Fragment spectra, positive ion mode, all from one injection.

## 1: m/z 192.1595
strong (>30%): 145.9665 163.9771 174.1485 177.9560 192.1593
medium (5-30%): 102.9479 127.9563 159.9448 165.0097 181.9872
Composition C9H22NO3+; not identified further. Some main peaks are unassigned, so the spectrum may be mixed. Retention 1.3 min.

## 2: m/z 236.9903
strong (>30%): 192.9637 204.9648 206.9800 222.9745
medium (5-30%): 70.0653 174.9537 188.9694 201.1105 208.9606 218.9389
Reads as inorganic or metal-containing ion. Estimated probability 0.80. Retention 1.3 min.

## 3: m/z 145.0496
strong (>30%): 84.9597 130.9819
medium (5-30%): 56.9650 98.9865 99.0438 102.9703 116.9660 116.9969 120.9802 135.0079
Best ion formula, uncertain: C6H9O4+. Some main peaks are unassigned, so the spectrum may be mixed. Retention 1.3 min.

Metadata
Organism: Mus musculus
MS platform: Q Exactive HF
Material: pancreatic islets
Study: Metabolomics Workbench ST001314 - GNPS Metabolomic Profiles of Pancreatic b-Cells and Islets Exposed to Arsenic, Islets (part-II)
